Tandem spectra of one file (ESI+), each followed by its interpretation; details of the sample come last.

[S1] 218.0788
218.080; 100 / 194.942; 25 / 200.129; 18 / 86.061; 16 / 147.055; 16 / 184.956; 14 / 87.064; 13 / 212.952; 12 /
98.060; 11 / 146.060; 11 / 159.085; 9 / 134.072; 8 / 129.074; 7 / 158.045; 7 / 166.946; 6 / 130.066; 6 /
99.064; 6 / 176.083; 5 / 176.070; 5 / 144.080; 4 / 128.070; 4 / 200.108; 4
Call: Low-mass fragments fit 128.070 C6H10NO2+, 98.060 C5H8NO+, 86.061 C4H8NO+. tR 6.5 min.

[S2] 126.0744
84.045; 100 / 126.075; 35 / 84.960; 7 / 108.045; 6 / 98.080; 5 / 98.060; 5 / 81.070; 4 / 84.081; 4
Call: Unknown. tR 6.4 min.

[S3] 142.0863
124.039; 100 / 100.040; 57 <C4H6NO2+ (loss of C3H6)> / 72.045; 57 <C3H6NO+ (loss of C4H6O)> / 96.045; 50 <C5H6NO+ (loss of C2H6O)> / 142.086; 19 <C7H12NO2+ precursor> / 97.065; 17 <C6H9O+ (loss of CH3NO)> / 114.055; 15 <C5H8NO2+ (loss of C2H4)> / 79.055; 14 <C6H7+ (loss of CH5NO2)> /
81.070; 14 <C6H9+ (loss of CH3NO2)> / 113.964; 11 / 131.974; 9 / 112.040; 8 <C5H6NO2+ (loss of C2H6)> / 125.060; 7 <C7H9O2+ (loss of NH3)> / 72.938; 7 / 78.034; 7 <C5H4N+ (loss of C2H8O2)> / 100.076; 6 <C5H10NO+ (loss of C2H2O)> /
90.948; 5 / 124.076; 5 <C7H10NO+ (loss of H2O)> / 82.029; 4 <C4H4NO+ (loss of C3H8O)>
Call: Ion formula C7H12NO2+; adduct and structure open. Confidence 0.99. tR 6.4 min.

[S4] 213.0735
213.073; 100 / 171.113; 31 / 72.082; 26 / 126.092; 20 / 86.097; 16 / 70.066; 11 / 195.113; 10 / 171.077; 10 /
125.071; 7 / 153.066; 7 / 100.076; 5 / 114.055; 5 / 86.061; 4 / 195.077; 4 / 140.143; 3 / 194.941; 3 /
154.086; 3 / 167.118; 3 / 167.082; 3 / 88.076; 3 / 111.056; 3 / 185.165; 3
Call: Low-mass fragments fit 171.077 C7H11N2O3+, 167.082 C8H11N2O2+, 153.066 C7H9N2O2+, 111.056 C5H7N2O+. tR 6.4 min.

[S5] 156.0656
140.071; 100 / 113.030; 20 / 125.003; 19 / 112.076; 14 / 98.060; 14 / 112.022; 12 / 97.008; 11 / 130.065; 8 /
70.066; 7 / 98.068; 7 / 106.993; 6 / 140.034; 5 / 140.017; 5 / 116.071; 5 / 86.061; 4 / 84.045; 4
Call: Ion formula C7H10NO3+; adduct and structure open. tR 6.5 min.

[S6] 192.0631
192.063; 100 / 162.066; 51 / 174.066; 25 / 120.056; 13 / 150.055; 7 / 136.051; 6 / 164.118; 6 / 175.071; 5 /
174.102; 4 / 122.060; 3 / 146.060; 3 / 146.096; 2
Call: Ion formula C8H11NNaO3+; adduct and structure open. This ion alone may not settle the call. tR 6.3 min.

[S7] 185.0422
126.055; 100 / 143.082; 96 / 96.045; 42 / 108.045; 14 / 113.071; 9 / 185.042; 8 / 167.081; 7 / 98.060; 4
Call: Tentative composition C6H10NaO5+. This spectrum alone may not be enough to confirm it. Some main peaks are unassigned, so the spectrum may be mixed. tR 6.3 min.

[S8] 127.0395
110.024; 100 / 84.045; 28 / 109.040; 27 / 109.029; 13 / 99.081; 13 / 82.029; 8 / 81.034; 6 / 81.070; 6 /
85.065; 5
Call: Ion formula C6H7O3+; adduct and structure open. tR 6.4 min.

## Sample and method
Source: Streptomyces sp. 11-1-2
Acquired on: Q Exactive
Preparation in this study: Agar plate cultures extracted with ethyl acetate, dried, redissolved in methanol; Vanquish UHPLC, C18 column, water/acetonitrile with formic acid gradient, Q Exactive Orbitrap, mixed polarity mode.
Sample metadata: genotype: wild type; time: 14 days; medium: yeast extract-malt extract-starch agar; strain: 11-1-2; material: agar culture ethyl acetate extract
Data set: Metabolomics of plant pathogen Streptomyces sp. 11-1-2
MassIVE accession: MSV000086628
